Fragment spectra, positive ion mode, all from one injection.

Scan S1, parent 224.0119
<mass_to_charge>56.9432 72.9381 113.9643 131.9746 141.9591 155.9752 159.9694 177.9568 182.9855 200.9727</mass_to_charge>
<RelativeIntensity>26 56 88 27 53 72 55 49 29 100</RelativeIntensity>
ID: Likely inorganic or metal-containing ion. Eluted at 776 s.

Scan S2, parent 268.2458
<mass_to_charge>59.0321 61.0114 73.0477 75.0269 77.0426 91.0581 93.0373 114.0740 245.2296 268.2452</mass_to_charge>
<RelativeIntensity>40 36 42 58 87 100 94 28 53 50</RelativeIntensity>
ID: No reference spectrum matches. No formula scored well. Eluted at 771 s.

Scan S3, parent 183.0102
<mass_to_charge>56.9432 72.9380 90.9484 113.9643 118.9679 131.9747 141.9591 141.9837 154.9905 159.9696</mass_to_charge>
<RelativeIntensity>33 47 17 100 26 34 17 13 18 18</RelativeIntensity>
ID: Likely inorganic or metal-containing ion. Eluted at 779 s.

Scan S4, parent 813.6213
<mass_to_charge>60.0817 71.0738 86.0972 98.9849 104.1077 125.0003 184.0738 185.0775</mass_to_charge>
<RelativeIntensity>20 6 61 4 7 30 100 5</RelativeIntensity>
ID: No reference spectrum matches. No formula scored well. Small ions: 104.1077 C5H14NO+, 86.0972 C5H12N+, 60.0817 C3H10N+. Eluted at 770 s.

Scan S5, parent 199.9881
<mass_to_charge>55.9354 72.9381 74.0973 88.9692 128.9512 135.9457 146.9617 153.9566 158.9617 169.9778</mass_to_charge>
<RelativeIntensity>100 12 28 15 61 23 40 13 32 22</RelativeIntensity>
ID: Likely inorganic or metal-containing ion. Eluted at 775 s.

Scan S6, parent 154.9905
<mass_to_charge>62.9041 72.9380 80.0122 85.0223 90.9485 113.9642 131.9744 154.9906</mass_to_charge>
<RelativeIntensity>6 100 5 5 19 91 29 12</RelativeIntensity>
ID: Likely inorganic or metal-containing ion. Eluted at 771 s.

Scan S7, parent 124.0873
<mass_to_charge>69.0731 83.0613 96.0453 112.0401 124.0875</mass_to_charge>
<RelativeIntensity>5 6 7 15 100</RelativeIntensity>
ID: Best ion formula, uncertain: C6H10N3+. Eluted at 774 s.

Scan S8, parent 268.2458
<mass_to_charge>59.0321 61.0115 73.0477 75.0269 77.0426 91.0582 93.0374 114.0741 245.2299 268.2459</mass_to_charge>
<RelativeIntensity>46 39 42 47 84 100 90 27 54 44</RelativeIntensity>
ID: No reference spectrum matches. No formula scored well. Eluted at 778 s.

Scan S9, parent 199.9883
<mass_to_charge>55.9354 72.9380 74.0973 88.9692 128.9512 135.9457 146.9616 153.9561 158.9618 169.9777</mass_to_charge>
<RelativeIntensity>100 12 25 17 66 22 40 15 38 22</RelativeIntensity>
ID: Likely inorganic or metal-containing ion. Eluted at 781 s.

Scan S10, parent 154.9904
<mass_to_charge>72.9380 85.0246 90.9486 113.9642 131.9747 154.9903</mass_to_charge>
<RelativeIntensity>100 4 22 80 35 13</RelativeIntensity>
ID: Likely inorganic or metal-containing ion. Eluted at 777 s.

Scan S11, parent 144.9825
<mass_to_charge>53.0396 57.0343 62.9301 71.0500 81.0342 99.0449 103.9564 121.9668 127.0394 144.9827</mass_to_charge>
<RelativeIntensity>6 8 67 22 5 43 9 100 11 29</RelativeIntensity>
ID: Likely inorganic or metal-containing ion. A better scan would help confirm this. Eluted at 782 s.

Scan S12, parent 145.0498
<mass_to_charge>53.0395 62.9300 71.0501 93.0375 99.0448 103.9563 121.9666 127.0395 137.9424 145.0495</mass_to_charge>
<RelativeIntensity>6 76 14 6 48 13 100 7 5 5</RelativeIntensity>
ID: The ion is C6H9O4+. Some main peaks are unassigned, so the spectrum may be mixed. Eluted at 779 s.

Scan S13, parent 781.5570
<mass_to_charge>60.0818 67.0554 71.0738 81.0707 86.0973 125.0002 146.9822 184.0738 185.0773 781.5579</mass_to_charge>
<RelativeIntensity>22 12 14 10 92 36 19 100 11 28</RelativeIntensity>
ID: Best ion formula, uncertain: C42H80NNaO8P+. The selected precursor is its M+1 isotope peak. Eluted at 769 s.

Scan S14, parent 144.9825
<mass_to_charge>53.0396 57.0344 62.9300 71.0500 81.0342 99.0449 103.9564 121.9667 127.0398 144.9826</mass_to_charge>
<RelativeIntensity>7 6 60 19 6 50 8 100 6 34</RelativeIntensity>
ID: Likely inorganic or metal-containing ion. A better scan would help confirm this. Eluted at 770 s.

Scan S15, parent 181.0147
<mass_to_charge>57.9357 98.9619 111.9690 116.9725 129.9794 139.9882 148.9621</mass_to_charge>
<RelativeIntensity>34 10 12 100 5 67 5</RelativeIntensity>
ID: Likely inorganic or metal-containing ion. Eluted at 778 s.

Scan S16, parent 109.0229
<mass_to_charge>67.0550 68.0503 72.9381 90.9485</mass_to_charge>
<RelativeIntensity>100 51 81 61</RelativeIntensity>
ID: Likely inorganic or metal-containing ion. A better scan would help confirm this. Eluted at 773 s.

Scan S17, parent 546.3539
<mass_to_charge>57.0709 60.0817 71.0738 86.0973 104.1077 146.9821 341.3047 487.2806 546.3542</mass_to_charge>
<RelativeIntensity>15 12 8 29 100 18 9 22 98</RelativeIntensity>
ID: Likely formula C26H54NO7P ([M+Na]+, ion C26H54NNaO7P+). Eluted at 782 s.
Annotated peaks: 546.3542 precursor | 487.2806 C23H45NaO7P+ | 146.9821 C2H5NaO4P+ | 104.1077 C5H14NO+ | 86.0973 C5H12N+ | 60.0817 C3H10N+ | 57.0709 C4H9+

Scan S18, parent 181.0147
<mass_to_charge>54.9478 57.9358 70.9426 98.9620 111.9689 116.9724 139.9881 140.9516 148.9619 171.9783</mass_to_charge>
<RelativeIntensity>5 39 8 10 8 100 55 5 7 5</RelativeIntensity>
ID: Likely inorganic or metal-containing ion. Eluted at 771 s.

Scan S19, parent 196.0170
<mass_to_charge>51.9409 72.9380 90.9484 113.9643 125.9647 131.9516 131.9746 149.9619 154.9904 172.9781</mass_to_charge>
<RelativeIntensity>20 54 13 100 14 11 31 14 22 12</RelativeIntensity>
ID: Likely inorganic or metal-containing ion. Eluted at 774 s.

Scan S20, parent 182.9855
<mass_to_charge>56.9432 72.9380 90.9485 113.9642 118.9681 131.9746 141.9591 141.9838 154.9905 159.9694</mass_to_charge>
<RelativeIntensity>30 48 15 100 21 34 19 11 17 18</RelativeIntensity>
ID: Likely inorganic or metal-containing ion. Eluted at 771 s.

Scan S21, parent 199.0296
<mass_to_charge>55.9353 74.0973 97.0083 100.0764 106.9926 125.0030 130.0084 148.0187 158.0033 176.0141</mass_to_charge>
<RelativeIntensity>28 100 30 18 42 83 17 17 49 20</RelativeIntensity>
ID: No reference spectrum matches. No formula scored well. Eluted at 775 s.

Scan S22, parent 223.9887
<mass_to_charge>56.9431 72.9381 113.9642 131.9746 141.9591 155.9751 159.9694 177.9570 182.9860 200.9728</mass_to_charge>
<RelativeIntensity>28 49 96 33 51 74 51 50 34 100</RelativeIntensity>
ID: Likely inorganic or metal-containing ion. Eluted at 770 s.

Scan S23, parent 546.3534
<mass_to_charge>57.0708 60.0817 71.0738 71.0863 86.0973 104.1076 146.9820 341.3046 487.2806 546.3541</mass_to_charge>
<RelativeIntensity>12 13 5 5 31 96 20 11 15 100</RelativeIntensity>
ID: Likely formula C26H54NO7P ([M+Na]+, ion C26H54NNaO7P+). Eluted at 776 s.
Annotated peaks: 546.3541 precursor | 487.2806 C23H45NaO7P+ | 146.9820 C2H5NaO4P+ | 104.1076 C5H14NO+ | 86.0973 C5H12N+ | 71.0863 C5H11+ | 60.0817 C3H10N+ | 57.0708 C4H9+

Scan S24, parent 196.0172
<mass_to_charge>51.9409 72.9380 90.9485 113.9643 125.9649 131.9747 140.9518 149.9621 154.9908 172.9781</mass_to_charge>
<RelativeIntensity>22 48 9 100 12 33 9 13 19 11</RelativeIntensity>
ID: Likely inorganic or metal-containing ion. Eluted at 780 s.

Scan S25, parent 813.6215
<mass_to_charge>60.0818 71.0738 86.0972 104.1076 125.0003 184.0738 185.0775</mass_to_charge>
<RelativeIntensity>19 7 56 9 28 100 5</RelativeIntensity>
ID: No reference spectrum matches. No formula scored well. Small ions: 104.1076 C5H14NO+, 86.0972 C5H12N+, 60.0818 C3H10N+. Eluted at 778 s.

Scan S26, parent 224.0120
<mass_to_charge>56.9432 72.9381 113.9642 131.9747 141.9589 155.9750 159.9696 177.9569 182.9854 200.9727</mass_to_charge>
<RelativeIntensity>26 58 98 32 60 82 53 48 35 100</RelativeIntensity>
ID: Likely inorganic or metal-containing ion. Eluted at 770 s.

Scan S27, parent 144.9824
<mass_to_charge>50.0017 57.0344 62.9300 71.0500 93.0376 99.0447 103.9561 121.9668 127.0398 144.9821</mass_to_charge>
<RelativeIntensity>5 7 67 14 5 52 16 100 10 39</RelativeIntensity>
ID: Likely inorganic or metal-containing ion. A better scan would help confirm this. Eluted at 776 s.

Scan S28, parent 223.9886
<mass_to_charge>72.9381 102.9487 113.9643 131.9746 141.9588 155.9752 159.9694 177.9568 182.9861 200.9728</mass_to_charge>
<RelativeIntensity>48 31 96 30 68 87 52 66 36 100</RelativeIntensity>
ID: Likely inorganic or metal-containing ion. Eluted at 776 s.

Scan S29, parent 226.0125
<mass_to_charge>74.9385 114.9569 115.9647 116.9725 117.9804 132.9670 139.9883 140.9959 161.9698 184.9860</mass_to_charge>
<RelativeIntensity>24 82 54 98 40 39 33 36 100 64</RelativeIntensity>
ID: Likely inorganic or metal-containing ion. Eluted at 781 s.

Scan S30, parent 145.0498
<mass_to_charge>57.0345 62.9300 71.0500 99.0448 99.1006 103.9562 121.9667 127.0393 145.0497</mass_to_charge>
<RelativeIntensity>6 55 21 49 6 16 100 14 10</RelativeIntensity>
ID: The ion is C6H9O4+. Some main peaks are unassigned, so the spectrum may be mixed. Eluted at 772 s.

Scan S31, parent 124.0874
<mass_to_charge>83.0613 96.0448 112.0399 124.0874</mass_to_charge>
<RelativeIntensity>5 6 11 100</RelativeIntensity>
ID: Best ion formula, uncertain: C6H10N3+. A better scan would help confirm this. Eluted at 781 s.

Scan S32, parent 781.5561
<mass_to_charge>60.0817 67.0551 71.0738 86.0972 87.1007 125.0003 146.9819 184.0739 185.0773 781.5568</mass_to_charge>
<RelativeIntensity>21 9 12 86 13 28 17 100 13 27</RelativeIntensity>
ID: Best ion formula, uncertain: C42H80NNaO8P+. The selected precursor is its M+1 isotope peak. Eluted at 776 s.

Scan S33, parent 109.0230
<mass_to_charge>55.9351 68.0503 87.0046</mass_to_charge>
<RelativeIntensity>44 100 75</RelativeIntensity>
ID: Likely inorganic or metal-containing ion. A better scan would help confirm this. Eluted at 779 s.

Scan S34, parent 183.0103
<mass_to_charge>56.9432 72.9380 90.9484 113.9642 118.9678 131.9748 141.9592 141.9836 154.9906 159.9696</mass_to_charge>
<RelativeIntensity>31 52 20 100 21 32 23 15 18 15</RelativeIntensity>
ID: Likely inorganic or metal-containing ion. Eluted at 770 s.

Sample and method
Mass spectrometer: Q Exactive
Preparation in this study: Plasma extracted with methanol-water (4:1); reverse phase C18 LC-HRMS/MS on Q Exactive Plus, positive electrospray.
Method: C18 positive, Q Exactive Plus
Run type: pooled QC
Data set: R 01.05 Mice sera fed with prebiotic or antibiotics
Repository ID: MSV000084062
